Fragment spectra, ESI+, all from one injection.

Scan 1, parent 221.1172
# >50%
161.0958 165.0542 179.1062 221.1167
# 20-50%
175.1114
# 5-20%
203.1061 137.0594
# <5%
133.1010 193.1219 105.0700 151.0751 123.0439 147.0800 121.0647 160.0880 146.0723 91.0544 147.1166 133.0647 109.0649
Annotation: Ion formula C13H17O3+; adduct and structure open. This scan alone may not settle the call. Estimated probability 0.98. It comes off at 10.3 min.
Peak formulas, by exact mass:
137.0594 C8H9O2+
161.0958 C11H13O+
165.0542 C9H9O3+
175.1114 C12H15O+
221.1167 C13H17O3+ (precursor)

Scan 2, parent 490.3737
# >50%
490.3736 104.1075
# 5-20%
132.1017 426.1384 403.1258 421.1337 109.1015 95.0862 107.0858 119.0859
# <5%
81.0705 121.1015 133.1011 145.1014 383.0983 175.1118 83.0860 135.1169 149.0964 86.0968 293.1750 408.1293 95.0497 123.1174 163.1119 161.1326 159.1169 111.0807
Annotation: [M+H]+ of C26H51NO7; a weak lead is LDGCC 16:0, CCCCCCCCCCCCCCCC(=O)OCC(O)COC(OCC[N+](C)(C)C)C(=O)[O-] or something close to it. This scan alone may not settle the call. Estimated probability 0.62. It comes off at 10.3 min.
Peak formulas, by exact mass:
81.0705 C6H9+
83.0860 C6H11+
86.0968 C5H12N+
95.0497 C6H7O+
95.0862 C7H11+
104.1075 C5H14NO+
107.0858 C8H11+
109.1015 C8H13+
119.0859 C9H11+
132.1017 C6H14NO2+
135.1169 C10H15+
149.0964 C10H13O+
175.1118 C12H15O+
490.3736 C26H52NO7+ (precursor)
Structure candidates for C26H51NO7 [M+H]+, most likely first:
LDGCC 16:0, CCCCCCCCCCCCCCCC(=O)OCC(O)COC(OCC[N+](C)(C)C)C(=O)[O-], p=0.62
something else, p=0.38

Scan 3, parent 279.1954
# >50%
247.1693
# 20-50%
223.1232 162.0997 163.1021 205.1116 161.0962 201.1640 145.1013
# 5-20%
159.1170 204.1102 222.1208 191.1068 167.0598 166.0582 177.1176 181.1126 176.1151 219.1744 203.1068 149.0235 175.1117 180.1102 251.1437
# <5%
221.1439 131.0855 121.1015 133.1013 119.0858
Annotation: Ion formula C17H27O3+; adduct and structure open. This scan alone may not settle the call. Estimated probability 0.97. It comes off at 10.3 min.
Peak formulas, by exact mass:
119.0858 C9H11+
131.0855 C10H11+
159.1170 C12H15+
161.0962 C11H13O+
175.1117 C12H15O+
191.1068 C12H15O2+
201.1640 C15H21+
219.1744 C15H23O+
247.1693 C16H23O2+

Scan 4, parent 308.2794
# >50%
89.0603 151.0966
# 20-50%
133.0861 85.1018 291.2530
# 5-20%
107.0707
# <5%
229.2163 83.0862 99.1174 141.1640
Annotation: [M+NH4]+ of C16H34O4; a weak lead is 2-[2-(2-decoxyethoxy)ethoxy]ethanol, CCCCCCCCCCOCCOCCOCCO or something close to it. Estimated probability 0.56. It comes off at 10.3 min.
Peak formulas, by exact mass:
85.1018 C6H13+
107.0707 C4H11O3+
151.0966 C6H15O4+
291.2530 C16H35O4+
Structure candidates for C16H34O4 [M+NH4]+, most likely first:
2-[2-(2-decoxyethoxy)ethoxy]ethanol, CCCCCCCCCCOCCOCCOCCO, p=0.56
2-[2-[2-(8-methylnonoxy)ethoxy]ethoxy]ethanol, CC(C)CCCCCCCOCCOCCOCCO, p=0.11
something else, p=0.33

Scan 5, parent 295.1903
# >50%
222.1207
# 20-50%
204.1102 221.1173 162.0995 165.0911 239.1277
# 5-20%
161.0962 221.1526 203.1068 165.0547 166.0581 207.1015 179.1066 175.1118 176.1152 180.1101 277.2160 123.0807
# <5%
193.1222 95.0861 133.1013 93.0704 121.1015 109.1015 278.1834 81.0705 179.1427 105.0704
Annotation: C17H27O4+; most likely C17H26O4 as [M+H]+. No structure assigned. Some main peaks are unassigned, so the spectrum may be mixed. It comes off at 10.4 min.

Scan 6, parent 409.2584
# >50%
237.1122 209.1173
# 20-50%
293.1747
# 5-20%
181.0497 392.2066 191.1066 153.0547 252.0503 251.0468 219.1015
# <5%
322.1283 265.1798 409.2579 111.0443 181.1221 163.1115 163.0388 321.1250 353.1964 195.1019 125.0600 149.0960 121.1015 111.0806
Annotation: C23H37O6+; most likely C23H36O6 as [M+H]+. No structure assigned. Estimated probability 0.85. It comes off at 10.5 min.
Peak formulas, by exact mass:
153.0547 C8H9O3+
181.0497 C9H9O4+
191.1066 C12H15O2+
209.1173 C12H17O3+
219.1015 C13H15O3+
237.1122 C13H17O4+
293.1747 C17H25O4+
409.2579 C23H37O6+ (precursor)

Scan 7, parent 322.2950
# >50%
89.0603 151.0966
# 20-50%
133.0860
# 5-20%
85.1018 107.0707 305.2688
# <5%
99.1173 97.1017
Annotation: [M+NH4]+ of C17H36O4; a weak lead is 2-[2-(2-undecoxyethoxy)ethoxy]ethanol, CCCCCCCCCCCOCCOCCOCCO or something close to it. Class: Organooxygen compounds. Estimated probability 0.69. It comes off at 10.6 min.
Peak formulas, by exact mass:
85.1018 C6H13+
107.0707 C4H11O3+
151.0966 C6H15O4+
305.2688 C17H37O4+
Structure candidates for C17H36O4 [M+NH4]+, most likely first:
2-[2-(2-undecoxyethoxy)ethoxy]ethanol, CCCCCCCCCCCOCCOCCOCCO, p=0.69
2-[2-[2-(9-methyldecoxy)ethoxy]ethoxy]ethanol, CC(C)CCCCCCCCOCCOCCOCCO, p=0.07
something else, p=0.24

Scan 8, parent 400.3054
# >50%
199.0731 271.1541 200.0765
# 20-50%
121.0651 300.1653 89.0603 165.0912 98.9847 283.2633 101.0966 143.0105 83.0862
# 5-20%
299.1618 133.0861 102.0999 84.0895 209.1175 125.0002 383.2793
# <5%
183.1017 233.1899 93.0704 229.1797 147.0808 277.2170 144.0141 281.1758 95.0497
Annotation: C22H42NO5+; most likely C22H38O5 as [M+NH4]+. No structure assigned. Some main peaks are unassigned, so the spectrum may be mixed. It comes off at 10.4 min.

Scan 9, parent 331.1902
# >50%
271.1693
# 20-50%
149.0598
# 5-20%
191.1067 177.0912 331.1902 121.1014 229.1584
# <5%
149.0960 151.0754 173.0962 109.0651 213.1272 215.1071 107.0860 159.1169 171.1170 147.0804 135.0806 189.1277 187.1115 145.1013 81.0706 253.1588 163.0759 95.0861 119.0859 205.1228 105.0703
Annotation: C20H27O4+; most likely C20H26O4 as [M+H]+. No structure assigned. Estimated probability 0.83. It comes off at 10.4 min.
Peak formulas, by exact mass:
149.0598 C9H9O2+
149.0960 C10H13O+
177.0912 C11H13O2+
191.1067 C12H15O2+
271.1693 C18H23O2+
331.1902 C20H27O4+ (precursor)

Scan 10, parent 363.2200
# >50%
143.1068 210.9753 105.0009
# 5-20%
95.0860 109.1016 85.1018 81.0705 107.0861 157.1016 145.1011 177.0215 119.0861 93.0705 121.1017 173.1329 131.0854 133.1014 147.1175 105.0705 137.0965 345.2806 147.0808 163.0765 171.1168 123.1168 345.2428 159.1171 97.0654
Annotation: C18H35O5S+; most likely C18H34O5S as [M+H]+. No structure assigned. This scan alone may not settle the call. Estimated probability 0.90. It comes off at 10.4 min.
Peak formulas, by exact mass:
81.0705 C6H9+
85.1018 C6H13+
93.0705 C7H9+
95.0860 C7H11+
97.0654 C6H9O+
105.0009 C3H5O2S+
105.0705 C8H9+
107.0861 C8H11+
109.1016 C8H13+
119.0861 C9H11+
123.1168 C9H15+
131.0854 C10H11+
137.0965 C9H13O+
143.1068 C8H15O2+
147.0808 C10H11O+
147.1175 C11H15+
157.1016 C12H13+
159.1171 C12H15+
163.0765 C10H11O2+
171.1168 C13H15+
173.1329 C13H17+
177.0215 C6H9O4S+
Structure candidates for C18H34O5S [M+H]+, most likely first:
CCCCCCCCCCCCOC(=O)CCS(=O)CCC(=O)O (in silico), p=0.11
something else, p=0.89

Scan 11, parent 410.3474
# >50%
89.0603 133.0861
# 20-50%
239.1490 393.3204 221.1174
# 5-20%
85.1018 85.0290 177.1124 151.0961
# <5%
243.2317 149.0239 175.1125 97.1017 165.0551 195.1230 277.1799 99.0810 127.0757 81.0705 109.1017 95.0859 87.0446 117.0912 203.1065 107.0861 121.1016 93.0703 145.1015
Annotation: [M+NH4]+ of C21H44O6; a weak lead is 2-[2-[2-[2-(2-undecoxyethoxy)ethoxy]ethoxy]ethoxy]ethanol, CCCCCCCCCCCOCCOCCOCCOCCOCCO or something close to it. Estimated probability 0.64. It comes off at 10.6 min.
Peak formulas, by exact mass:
85.0290 C4H5O2+
85.1018 C6H13+
151.0961 C6H15O4+
239.1490 C10H23O6+
Structure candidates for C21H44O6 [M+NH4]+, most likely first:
2-[2-[2-[2-(2-undecoxyethoxy)ethoxy]ethoxy]ethoxy]ethanol, CCCCCCCCCCCOCCOCCOCCOCCOCCO, p=0.64
CC(C)CCCCCCCCOCCOCCOCCOCCOCCO, p=0.05
something else, p=0.31

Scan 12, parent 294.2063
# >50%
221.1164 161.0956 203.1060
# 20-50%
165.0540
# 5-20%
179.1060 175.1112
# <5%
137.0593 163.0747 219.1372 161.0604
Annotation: Ion formula C17H28NO3+; adduct and structure open. This scan alone may not settle the call. It comes off at 10.3 min.

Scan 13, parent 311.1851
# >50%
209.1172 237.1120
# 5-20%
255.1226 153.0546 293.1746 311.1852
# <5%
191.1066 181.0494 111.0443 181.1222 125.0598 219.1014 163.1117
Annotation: Ion formula probably C17H27O5+. Estimated probability 0.83. It comes off at 10.7 min.
Peak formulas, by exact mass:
111.0443 C6H7O2+
153.0546 C8H9O3+
181.0494 C9H9O4+
191.1066 C12H15O2+
209.1172 C12H17O3+
237.1120 C13H17O4+
255.1226 C13H19O5+
311.1852 C17H27O5+ (precursor)

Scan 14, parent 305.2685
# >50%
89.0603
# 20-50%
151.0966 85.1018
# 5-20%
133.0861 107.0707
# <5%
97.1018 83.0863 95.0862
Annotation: [M+H]+ of C17H36O4; probably 2-[2-(2-undecoxyethoxy)ethoxy]ethanol, CCCCCCCCCCCOCCOCCOCCO or a near isomer. Estimated probability 0.71. It comes off at 10.6 min.
Peak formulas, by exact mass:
85.1018 C6H13+
107.0707 C4H11O3+
151.0966 C6H15O4+
Structure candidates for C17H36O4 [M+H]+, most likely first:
2-[2-(2-undecoxyethoxy)ethoxy]ethanol, CCCCCCCCCCCOCCOCCOCCO, p=0.71
2-[2-[2-(8-methyldecoxy)ethoxy]ethoxy]ethanol, CCC(C)CCCCCCCOCCOCCOCCO, p=0.03
something else, p=0.26

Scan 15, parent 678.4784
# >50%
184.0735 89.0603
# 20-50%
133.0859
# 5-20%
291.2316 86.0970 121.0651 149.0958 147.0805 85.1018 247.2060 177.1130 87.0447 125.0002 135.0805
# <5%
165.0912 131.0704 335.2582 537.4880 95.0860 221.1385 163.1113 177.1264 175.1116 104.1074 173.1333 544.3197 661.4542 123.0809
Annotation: Fragments with one fitting formula: 147.0805 C10H11O+, 135.0805 C9H11O+, 121.0651 C8H9O+, 89.0603 C4H9O2+, 87.0447 C4H7O2+, 86.0970 C5H12N+, 85.1018 C6H13+. Often a marker: 89.0603 (polyethylene glycol unit); isomers are possible. It comes off at 10.7 min.

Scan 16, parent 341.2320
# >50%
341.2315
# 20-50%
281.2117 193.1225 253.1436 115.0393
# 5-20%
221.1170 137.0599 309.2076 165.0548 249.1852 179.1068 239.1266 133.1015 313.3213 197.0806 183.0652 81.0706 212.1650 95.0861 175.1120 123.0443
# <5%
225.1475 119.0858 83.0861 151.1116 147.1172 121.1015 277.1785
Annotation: C19H33O5+; most likely C19H32O5 as [M+H]+. No structure assigned. Estimated probability 0.89. It comes off at 10.6 min.
Peak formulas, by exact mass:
81.0706 C6H9+
83.0861 C6H11+
95.0861 C7H11+
115.0393 C5H7O3+
119.0858 C9H11+
123.0443 C7H7O2+
137.0599 C8H9O2+
147.1172 C11H15+
151.1116 C10H15O+
165.0548 C9H9O3+
175.1120 C12H15O+
179.1068 C11H15O2+
183.0652 C9H11O4+
193.1225 C12H17O2+
197.0806 C10H13O4+
249.1852 C16H25O2+
253.1436 C14H21O4+
281.2117 C17H29O3+
309.2076 C18H29O4+
341.2315 C19H33O5+ (precursor)

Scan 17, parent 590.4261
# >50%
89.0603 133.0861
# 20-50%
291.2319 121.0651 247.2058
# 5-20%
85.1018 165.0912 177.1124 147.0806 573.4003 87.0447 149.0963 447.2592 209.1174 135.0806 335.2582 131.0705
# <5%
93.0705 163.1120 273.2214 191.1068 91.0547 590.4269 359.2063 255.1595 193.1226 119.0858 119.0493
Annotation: [M+NH4]+ of C31H56O9; a weak lead is CCCCCCCCCc1ccc(OCCOCCOCCOCCOCCOCCOCCOCCO)cc1 or something close to it. Estimated probability 0.52. It comes off at 10.7 min.
Peak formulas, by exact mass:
85.1018 C6H13+
87.0447 C4H7O2+
93.0705 C7H9+
121.0651 C8H9O+
131.0705 C6H11O3+
135.0806 C9H11O+
147.0806 C10H11O+
149.0963 C10H13O+
163.1120 C11H15O+
165.0912 C10H13O2+
209.1174 C12H17O3+
247.2058 C17H27O+
291.2319 C19H31O2+
447.2592 C22H39O9+
573.4003 C31H57O9+
590.4269 C31H60NO9+ (precursor)
Structure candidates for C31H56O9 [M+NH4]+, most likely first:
CCCCCCCCCc1ccc(OCCOCCOCCOCCOCCOCCOCCOCCO)cc1, p=0.30
CCCCCCC(C)(C)c1ccc(OCCOCCOCCOCCOCCOCCOCCOCCO)cc1, p=0.20
something else, p=0.50

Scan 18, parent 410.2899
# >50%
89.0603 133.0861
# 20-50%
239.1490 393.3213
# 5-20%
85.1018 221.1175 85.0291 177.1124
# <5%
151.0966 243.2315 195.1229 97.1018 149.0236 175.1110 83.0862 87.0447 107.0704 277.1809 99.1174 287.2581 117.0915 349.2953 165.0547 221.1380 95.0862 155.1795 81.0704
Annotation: C23H40NO5+; most likely C23H36O5 as [M+NH4]+. No structure assigned. Estimated probability 0.82. It comes off at 10.6 min.
Peak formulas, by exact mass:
85.0291 C4H5O2+
85.1018 C6H13+
151.0966 C6H15O4+
221.1175 C13H17O3+

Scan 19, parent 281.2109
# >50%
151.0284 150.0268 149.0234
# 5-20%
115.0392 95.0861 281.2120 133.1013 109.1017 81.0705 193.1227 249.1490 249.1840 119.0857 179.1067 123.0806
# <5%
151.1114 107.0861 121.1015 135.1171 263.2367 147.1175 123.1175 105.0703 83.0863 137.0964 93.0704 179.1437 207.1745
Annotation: Ion formula probably C17H29O3+. Some main peaks are unassigned, so the spectrum may be mixed. It comes off at 10.6 min.

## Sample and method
Source given for the study: environmental samples
MS platform: Q Exactive
Preparation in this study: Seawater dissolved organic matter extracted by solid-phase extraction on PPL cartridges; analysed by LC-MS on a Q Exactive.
Extract: solid-phase extraction, PPL cartridge
Material: seawater dissolved organic matter
Setting: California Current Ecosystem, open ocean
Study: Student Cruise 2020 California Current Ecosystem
Tags: DOM, Ocean, CCE
